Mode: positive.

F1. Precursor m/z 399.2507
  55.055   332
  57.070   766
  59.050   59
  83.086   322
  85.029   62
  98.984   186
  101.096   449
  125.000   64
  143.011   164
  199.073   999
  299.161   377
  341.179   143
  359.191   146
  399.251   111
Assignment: Likely Tri(butoxyethyl)phosphate, CCCCOCCOP(=O)(OCCOCCCC)OCCOCCCC (C18H39O7P, [M+H]+). Likely class: Organic phosphoric acids and derivatives. Observed at 393 s.
Peak assignments: 55.055 C4H7+ | 57.070 C4H9+ | 59.050 C3H7O+ | 83.086 C6H11+ | 85.029 C4H5O2+ | 98.984 H4O4P+ | 101.096 C6H13O+ | 125.000 C2H6O4P+ | 143.011 C2H8O5P+ | 199.073 C6H16O5P+ | 299.161 C12H28O6P+ | 399.251 C18H40O7P+ precursor
Ranked candidates for C18H39O7P [M+H]+: Tri(butoxyethyl)phosphate, CCCCOCCOP(=O)(OCCOCCCC)OCCOCCCC: 0.86 | other: 0.14

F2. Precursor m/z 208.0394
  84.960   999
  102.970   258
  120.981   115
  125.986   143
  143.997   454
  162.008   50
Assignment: Reads as calcium adduct ion (CaC7H10N3O2+). Observed at 382 s.

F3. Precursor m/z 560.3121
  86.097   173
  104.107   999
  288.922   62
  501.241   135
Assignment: Likely the lipid LPC 18:1 (C26H52NO7P, [M+K]+). Observed at 385 s.
Peak assignments: 86.097 C5H12N+ | 104.107 C5H14NO+

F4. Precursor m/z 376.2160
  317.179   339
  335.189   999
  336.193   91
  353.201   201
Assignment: Formula candidates: C18H34NO5S+ 0.17. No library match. Observed at 380 s.

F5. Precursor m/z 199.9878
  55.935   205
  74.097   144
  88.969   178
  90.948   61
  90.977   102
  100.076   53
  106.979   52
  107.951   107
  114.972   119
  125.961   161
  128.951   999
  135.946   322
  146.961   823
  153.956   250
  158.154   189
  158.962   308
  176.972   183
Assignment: Likely inorganic or metal-containing ion. Observed at 389 s.

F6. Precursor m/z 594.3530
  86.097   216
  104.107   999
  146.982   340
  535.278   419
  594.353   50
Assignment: A weak lead: LPC 22:4, C30H54NO7P, [M+Na]+. Observed at 389 s.
Peak assignments: 86.097 C5H12N+ | 104.107 C5H14NO+ | 146.982 C2H5NaO4P+ | 535.278 C27H45NaO7P+ | 594.353 C30H54NNaO7P+ precursor

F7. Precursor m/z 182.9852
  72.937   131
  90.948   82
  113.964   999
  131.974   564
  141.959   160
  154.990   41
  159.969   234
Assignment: Likely inorganic or metal-containing ion. Observed at 383 s.

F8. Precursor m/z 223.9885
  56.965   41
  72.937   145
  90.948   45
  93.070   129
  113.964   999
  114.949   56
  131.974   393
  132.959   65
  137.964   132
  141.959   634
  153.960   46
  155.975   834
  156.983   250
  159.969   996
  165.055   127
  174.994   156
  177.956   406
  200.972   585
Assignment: Likely inorganic or metal-containing ion. Observed at 391 s.

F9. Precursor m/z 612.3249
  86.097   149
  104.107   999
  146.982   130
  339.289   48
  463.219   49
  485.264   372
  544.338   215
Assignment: Small ions: 104.107 C5H14NO+, 86.097 C5H12N+. No formula scored well. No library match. Observed at 384 s.

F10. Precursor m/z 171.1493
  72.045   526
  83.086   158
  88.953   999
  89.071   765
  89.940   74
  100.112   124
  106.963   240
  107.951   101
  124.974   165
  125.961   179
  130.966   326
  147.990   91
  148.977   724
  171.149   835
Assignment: Ion C9H19N2O+, likely [M+H]+ of C9H18N2O; structure open. Much of the strong signal is not assigned to this ion. Observed at 387 s.

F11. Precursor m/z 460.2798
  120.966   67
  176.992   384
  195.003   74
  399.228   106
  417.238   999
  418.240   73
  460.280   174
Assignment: A weak lead: LPE O-16:1, C21H44NO6P, [M+Na]+. Observed at 384 s.
Peak assignments: 176.992 C3H7NaO5P+ | 195.003 C3H9NaO6P+ | 399.228 C19H37NaO5P+ | 417.238 C19H39NaO6P+ | 460.280 C21H44NNaO6P+ precursor

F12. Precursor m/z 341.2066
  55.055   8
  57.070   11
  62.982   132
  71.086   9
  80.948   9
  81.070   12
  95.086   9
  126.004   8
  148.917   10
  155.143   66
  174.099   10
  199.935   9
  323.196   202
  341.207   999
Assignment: Best ion formula, uncertain: C17H29N2O5+. This scan alone may not settle the call. Observed at 380 s.
Peak assignments: 55.055 C4H7+ | 57.070 C4H9+ | 71.086 C5H11+ | 81.070 C6H9+ | 95.086 C7H11+ | 155.143 C10H19O+ | 323.196 C17H27N2O4+ | 341.207 C17H29N2O5+ precursor

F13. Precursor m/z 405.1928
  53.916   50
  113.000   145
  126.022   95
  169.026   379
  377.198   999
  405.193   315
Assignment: Best ion formula, uncertain: C23H25N4O3+. This scan alone may not settle the call. Observed at 388 s.
Peak assignments: 377.198 C22H25N4O2+ | 405.193 C23H25N4O3+ precursor

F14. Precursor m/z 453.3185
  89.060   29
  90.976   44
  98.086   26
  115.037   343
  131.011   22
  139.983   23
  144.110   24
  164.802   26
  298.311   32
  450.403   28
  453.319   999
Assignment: Best ion formula, uncertain: C24H46NaO6+. Observed at 394 s.
Peak assignments: 115.037 C3H8NaO3+ | 453.319 C24H46NaO6+ precursor
Ranked candidates for C24H46O6 [M+Na]+: Sorbitan stearate, CCCCCCCCCCCCCCCCCC(=O)OCC(O)C1OCC(O)C1O: 0.30 | other: 0.70

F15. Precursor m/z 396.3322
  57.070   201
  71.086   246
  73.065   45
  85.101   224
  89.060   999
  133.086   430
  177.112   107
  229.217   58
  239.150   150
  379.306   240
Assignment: Tentatively 2-[2-[2-[2-(2-decoxyethoxy)ethoxy]ethoxy]ethoxy]ethanol, CCCCCCCCCCOCCOCCOCCOCCOCCO or a related isomer (C20H42O6, [M+NH4]+). Likely class: Organooxygen compounds. Observed at 380 s.
Peak assignments: 57.070 C4H9+ | 71.086 C5H11+ | 73.065 C4H9O+ | 85.101 C6H13+ | 89.060 C4H9O2+ | 133.086 C6H13O3+ | 177.112 C8H17O4+ | 239.150 C10H23O6+ | 379.306 C20H43O6+
Ranked candidates for C20H42O6 [M+NH4]+: 2-[2-[2-[2-(2-decoxyethoxy)ethoxy]ethoxy]ethoxy]ethanol, CCCCCCCCCCOCCOCCOCCOCCOCCO: 0.53 | CCCCC(C)CCCCOCCOCCOCCOCCOCCO: 0.06 | CCCCCCC(C)CCOCCOCCOCCOCCOCCO: 0.05 | CC(C)CCCCCCCOCCOCCOCCOCCOCCO: 0.04 | CCCCCC(C)CCCOCCOCCOCCOCCOCCO: 0.04 | other: 0.28

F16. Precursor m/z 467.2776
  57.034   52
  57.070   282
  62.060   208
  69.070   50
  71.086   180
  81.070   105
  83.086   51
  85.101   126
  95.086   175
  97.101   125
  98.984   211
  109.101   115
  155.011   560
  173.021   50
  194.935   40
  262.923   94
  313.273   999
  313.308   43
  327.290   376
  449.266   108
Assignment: Best ion formula, uncertain: C22H44O8P+. Observed at 388 s.
Peak assignments: 57.034 C3H5O+ | 57.070 C4H9+ | 69.070 C5H9+ | 71.086 C5H11+ | 81.070 C6H9+ | 83.086 C6H11+ | 85.101 C6H13+ | 95.086 C7H11+ | 97.101 C7H13+ | 98.984 H4O4P+ | 109.101 C8H13+ | 155.011 C3H8O5P+ | 173.021 C3H10O6P+ | 313.273 C19H37O3+ | 327.290 C20H39O3+ | 449.266 C22H42O7P+

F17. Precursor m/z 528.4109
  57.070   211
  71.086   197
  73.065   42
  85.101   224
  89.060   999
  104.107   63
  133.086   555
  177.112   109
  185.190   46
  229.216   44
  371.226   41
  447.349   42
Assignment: Likely CCCCCCCCCCOCCOCCOCCOCCOCCOCCOCCOCCO or a close isomer (C26H54O9, [M+NH4]+). Likely class: Organooxygen compounds. Observed at 381 s.
Peak assignments: 57.070 C4H9+ | 71.086 C5H11+ | 73.065 C4H9O+ | 85.101 C6H13+ | 89.060 C4H9O2+ | 133.086 C6H13O3+ | 177.112 C8H17O4+ | 185.190 C12H25O+ | 229.216 C14H29O2+ | 371.226 C16H35O9+
Ranked candidates for C26H54O9 [M+NH4]+: CCCCCCCCCCOCCOCCOCCOCCOCCOCCOCCOCCO: 0.71 | other: 0.29

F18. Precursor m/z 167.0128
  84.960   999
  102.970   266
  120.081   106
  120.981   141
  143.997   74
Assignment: Reads as calcium adduct ion (CaC5H7N2O2+). Observed at 380 s.

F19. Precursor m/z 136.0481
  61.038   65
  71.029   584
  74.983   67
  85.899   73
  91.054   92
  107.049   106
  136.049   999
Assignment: Best ion formula, uncertain: C4H7N3NaO+. This ion alone may not settle the call. Observed at 381 s.
